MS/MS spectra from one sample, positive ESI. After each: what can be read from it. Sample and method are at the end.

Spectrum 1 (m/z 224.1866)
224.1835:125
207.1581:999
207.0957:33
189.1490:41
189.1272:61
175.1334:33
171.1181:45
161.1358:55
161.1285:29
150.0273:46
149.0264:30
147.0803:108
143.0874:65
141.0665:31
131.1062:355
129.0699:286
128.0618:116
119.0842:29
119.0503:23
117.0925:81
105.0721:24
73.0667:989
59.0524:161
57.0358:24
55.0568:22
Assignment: The ion is C10H26NO4+. A better scan would help confirm this. Some main peaks are unassigned, so the spectrum may be mixed. RT = 0.5 min

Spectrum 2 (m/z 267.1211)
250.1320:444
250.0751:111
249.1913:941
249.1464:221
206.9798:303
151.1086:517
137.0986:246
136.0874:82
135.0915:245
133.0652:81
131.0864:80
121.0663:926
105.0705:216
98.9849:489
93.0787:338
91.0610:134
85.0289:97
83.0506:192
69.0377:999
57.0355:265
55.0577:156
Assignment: The ion is C14H19O5+. A better scan would help confirm this. RT = 0.5 min

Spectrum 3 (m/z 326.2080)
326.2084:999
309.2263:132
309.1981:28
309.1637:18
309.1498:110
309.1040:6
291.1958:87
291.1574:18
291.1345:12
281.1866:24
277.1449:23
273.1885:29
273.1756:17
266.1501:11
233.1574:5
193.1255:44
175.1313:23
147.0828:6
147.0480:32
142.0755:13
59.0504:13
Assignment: Best ion formula, uncertain: C19H29NNaO2+. Another ion of the same compound would help confirm this. RT = 0.5 min

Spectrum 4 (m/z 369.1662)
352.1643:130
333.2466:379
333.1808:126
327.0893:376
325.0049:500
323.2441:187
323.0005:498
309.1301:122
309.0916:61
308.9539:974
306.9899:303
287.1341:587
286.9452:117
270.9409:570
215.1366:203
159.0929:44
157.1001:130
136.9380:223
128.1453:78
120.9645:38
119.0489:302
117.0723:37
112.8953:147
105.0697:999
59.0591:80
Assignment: Best ion formula, uncertain: C20H26NaO5+. RT = 0.5 min

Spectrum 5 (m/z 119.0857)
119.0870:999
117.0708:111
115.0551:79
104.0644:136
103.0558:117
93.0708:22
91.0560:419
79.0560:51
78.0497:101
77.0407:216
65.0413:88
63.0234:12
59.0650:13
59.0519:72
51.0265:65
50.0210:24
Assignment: Best ion formula, uncertain: C9H11+. Possibly formed in the source. RT = 0.7 min

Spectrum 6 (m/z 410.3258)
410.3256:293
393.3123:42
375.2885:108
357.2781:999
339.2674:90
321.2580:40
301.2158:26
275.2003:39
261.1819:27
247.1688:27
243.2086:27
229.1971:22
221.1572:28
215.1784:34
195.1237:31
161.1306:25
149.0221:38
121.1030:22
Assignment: Best ion formula, uncertain: C24H44NO4+. This spectrum alone may not be enough to confirm it. Confidence 0.62. RT = 0.7 min.
Fragment ions: 321.2580 = C24H33+ loss of H11NO4; 339.2674 = C24H35O+ loss of H9NO3; 357.2781 = C24H37O2+ loss of 2 H2O + NH3; 375.2885 = C24H39O3+ loss of H2O + NH3; 410.3256 = precursor

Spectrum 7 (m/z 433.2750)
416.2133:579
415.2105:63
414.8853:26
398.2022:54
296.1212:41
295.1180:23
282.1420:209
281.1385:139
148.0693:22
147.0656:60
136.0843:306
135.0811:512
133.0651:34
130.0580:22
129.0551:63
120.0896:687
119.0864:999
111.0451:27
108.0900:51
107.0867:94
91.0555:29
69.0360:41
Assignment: Fragments with one fitting formula: 135.0811 C9H11O+, 119.0864 C9H11+, 107.0867 C8H11+. Formula: undetermined. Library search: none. RT = 0.7 min

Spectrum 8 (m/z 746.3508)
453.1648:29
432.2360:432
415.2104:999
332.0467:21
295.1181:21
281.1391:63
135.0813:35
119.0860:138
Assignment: Fragments with one fitting formula: 119.0860 C9H11+. Ranked ion formulas (unconfirmed): C42H52NO11+ 0.11. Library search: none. RT = 0.7 min

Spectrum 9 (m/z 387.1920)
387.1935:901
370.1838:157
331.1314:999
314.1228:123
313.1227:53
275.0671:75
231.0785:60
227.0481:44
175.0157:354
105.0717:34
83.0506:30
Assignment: Losses from the precursor: C4H8 to 331.1314. Ranked ion formulas (unconfirmed): C19H32O6P+ 0.30. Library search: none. RT = 0.7 min

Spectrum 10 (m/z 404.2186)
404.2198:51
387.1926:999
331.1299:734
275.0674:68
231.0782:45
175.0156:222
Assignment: Reads as metal adduct ion. Confidence 0.57. RT = 0.8 min

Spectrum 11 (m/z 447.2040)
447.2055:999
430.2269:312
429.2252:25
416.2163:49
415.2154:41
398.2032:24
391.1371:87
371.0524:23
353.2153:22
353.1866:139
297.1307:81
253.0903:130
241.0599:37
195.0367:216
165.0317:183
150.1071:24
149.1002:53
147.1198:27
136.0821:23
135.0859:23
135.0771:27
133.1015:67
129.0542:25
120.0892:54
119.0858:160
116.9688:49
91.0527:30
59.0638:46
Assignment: Fragments with one fitting formula: 133.1015 C10H13+, 119.0858 C9H11+. Formula: undetermined. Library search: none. RT = 0.8 min

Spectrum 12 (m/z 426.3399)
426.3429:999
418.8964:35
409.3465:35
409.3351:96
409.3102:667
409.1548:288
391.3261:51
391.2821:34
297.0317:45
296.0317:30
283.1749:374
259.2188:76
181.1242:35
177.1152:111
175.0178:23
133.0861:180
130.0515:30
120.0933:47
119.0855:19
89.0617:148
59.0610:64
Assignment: Best ion formula, uncertain: C21H48NO7+. A better scan would help confirm this. RT = 0.9 min

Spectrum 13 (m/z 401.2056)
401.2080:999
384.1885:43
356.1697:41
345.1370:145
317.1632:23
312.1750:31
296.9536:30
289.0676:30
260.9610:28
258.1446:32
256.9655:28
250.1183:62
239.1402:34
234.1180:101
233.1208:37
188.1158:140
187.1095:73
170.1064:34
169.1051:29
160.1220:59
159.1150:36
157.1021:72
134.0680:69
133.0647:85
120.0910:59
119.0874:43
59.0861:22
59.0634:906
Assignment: The ion is C22H29N2O5+. Another ion of the same compound would help confirm this. RT = 1.0 min

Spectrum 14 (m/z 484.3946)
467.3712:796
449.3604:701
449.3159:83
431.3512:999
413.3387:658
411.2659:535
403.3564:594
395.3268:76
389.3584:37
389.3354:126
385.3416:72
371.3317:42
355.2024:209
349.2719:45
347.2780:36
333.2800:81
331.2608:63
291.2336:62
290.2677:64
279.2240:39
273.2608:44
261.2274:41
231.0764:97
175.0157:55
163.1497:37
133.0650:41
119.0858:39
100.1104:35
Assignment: Losses from the precursor: NH3 to 467.3712, H2O + NH3 to 449.3604. Formula: undetermined. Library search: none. RT = 1.0 min

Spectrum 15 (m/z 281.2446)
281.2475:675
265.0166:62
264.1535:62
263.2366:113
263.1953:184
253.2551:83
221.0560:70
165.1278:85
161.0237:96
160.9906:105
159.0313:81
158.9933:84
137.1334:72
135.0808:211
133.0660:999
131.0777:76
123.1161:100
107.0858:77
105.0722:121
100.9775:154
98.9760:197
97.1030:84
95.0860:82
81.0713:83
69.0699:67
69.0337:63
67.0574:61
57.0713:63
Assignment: The ion is C18H33O2+. RT = 1.0 min

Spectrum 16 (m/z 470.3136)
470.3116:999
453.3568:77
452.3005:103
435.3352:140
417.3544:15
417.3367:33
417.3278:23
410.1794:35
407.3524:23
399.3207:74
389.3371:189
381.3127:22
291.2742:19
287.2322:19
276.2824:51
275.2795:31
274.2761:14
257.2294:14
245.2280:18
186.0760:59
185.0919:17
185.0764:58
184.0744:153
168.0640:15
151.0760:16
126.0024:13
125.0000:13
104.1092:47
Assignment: Best ion formula, uncertain: C22H47NO7P+. The selected precursor is its M+2 isotope peak. RT = 1.1 min

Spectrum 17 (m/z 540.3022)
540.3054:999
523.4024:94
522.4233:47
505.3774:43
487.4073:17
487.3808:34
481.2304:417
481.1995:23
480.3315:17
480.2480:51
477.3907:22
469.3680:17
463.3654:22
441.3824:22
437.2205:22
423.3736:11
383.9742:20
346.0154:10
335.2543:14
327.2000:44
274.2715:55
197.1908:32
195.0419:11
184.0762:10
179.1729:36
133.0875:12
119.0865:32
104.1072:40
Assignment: A weak lead: LPC 18:3, C26H48NO7P, [M+Na]+. This spectrum alone may not be enough to confirm it. Confidence 0.52. RT = 1.1 min.
Fragment ions: 104.1072 = C5H14NO+; 119.0865 = C9H11+; 197.1908 = C13H25O+; 480.2480 = C23H40NNaO6P+ loss of C3H8O; 481.2304 = C23H39NaO7P+ loss of C3H9N; 540.3054 = precursor

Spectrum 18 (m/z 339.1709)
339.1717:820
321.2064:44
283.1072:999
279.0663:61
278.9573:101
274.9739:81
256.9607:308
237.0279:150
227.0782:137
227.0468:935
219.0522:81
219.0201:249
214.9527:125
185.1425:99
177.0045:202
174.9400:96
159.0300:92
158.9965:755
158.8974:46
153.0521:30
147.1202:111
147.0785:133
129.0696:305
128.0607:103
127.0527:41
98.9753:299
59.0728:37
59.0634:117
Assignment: Best ion formula, uncertain: C20H23N2O3+. RT = 1.1 min

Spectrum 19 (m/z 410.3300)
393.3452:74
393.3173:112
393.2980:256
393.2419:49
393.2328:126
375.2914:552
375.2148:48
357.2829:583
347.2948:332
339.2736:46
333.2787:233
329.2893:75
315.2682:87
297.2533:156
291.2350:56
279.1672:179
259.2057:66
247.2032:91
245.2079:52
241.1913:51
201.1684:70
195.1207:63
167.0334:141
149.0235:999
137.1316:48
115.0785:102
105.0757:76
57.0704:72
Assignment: Best ion formula, uncertain: C21H48NO4S+. RT = 1.2 min

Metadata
Method: positive ion mode
Run type: pooled QC
Project: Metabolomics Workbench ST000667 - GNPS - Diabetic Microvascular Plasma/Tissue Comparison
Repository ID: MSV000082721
